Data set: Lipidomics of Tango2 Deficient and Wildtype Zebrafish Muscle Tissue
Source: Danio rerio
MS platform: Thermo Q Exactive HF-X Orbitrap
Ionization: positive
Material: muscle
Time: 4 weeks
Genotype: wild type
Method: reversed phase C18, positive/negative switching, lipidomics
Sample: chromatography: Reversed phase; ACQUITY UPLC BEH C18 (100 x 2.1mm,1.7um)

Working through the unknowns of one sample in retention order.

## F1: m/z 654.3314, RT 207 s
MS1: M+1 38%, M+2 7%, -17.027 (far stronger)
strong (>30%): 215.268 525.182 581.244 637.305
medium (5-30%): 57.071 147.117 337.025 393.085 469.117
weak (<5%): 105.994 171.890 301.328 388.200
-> Tentatively CC(C)(C)c1ccc(OP2(=O)OCC3(CO2)COP(=O)(Oc2ccc(C(C)(C)C)cc2C(C)(C)C)OC3)c(C(C)(C)C)c1 (C33H50O8P2, [M+NH4]+). Estimated probability 0.64.
Peak assignments: 57.071: C4H9+; 147.117: C11H15+; 337.025: C11H15O8P2+; 525.182: C25H35O8P2+; 581.244: C29H43O8P2+
Candidates for C33H50O8P2 [M+NH4]+, with the chance of each: CC(C)(C)c1ccc(OP2(=O)OCC3(CO2)COP(=O)(Oc2ccc(C(C)(C)C)cc2C(C)(C)C)OC3)c(C(C)(C)C)c1 (0.64); other (0.36)

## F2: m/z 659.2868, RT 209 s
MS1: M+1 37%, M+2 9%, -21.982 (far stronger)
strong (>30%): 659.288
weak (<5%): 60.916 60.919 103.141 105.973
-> Best ion formula, uncertain: C33H50NaO8P2+. Another ion of the same compound would help confirm this.

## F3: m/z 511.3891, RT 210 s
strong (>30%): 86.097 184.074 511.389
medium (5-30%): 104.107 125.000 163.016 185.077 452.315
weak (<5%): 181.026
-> By mass alone: 104.107 C5H14NO+, 86.097 C5H12N+. The spectrum may be mixed.

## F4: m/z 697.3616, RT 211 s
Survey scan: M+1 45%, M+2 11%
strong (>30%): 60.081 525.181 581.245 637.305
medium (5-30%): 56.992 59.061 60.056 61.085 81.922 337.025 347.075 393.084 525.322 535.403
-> By mass alone: 60.081 C3H10N+, 59.061 C2H7N2+.

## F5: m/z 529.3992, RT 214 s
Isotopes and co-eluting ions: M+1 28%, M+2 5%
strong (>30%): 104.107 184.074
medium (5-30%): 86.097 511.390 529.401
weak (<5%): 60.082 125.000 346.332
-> Tentative formulas, best first: C25H58N2O7P+ (score 0.47, explains 100%). By mass alone: 104.107 C5H14NO+, 86.097 C5H12N+.

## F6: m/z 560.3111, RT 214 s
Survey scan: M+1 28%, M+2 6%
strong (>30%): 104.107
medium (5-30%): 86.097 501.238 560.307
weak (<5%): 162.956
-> Probably LPC 18:1, C26H52NO7P, as [M+K]+. Estimated probability 0.89.
Peak assignments: 86.097: C5H12N+; 104.107: C5H14NO+; 162.956: C2H5KO4P+; 560.307: C26H52KNO7P+ (precursor)

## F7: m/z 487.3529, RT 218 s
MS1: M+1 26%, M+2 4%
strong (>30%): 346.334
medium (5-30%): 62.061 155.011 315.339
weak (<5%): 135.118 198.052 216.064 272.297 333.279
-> Mass differences fit C2H8NO4P to 346.334. By mass alone: 62.061 C2H8NO+.

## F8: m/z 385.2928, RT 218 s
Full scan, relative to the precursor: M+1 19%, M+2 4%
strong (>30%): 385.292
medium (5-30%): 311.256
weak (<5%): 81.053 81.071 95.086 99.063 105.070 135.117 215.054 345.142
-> By mass alone: 135.117 C10H15+, 105.070 C8H9+, 95.086 C7H11+, 81.071 C6H9+.

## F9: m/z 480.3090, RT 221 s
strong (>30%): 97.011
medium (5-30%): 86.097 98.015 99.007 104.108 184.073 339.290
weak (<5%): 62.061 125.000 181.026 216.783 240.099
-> Best ion formula, uncertain: C23H47NO7P+. Some main peaks are unassigned, so the spectrum may be mixed. The spectrum may be mixed.

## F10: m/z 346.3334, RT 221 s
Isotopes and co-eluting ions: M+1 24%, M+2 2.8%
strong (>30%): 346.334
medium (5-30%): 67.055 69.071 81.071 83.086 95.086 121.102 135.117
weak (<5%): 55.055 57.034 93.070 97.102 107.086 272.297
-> By mass alone: 135.117 C10H15+, 121.102 C9H13+, 107.086 C8H11+, 97.102 C7H13+, 95.086 C7H11+, 93.070 C7H9+, 83.086 C6H11+, 81.071 C6H9+, 69.071 C5H9+, 67.055 C5H7+, 57.034 C3H5O+, 55.055 C4H7+.

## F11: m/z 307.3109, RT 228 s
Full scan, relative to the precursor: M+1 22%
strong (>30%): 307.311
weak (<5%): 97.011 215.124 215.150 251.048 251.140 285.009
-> Reads as siloxane background ion. Estimated probability 0.95.

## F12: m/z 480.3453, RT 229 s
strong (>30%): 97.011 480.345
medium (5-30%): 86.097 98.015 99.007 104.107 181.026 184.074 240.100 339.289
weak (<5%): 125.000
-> Likely formula C24H50NO6P ([M+H]+, ion C24H51NO6P+). The spectrum may be mixed.

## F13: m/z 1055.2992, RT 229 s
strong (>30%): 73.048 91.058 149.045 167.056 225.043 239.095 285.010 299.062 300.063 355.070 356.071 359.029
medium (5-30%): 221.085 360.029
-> By mass alone: 149.045 C5H9O5+.

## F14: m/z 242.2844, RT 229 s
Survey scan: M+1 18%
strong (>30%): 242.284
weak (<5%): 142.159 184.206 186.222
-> Tentatively Tetrabutylammonium, CCCC[N+](CCCC)(CCCC)CCCC (C16H36N, [M]+). Class: Organonitrogen compounds. Estimated probability 0.54.
Peak assignments: 142.159: C9H20N+; 184.206: C12H26N+; 186.222: C12H28N+; 242.284: C16H36N+ (precursor)
Candidates for C16H36N [M]+, with the chance of each: Tetrabutylammonium, CCCC[N+](CCCC)(CCCC)CCCC (0.54); other (0.46)

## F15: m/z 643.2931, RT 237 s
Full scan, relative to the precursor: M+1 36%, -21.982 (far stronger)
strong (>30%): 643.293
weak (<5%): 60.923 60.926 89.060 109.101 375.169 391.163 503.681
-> Best ion formula, uncertain: C33H50NaO7P2+. Another ion of the same compound would help confirm this.
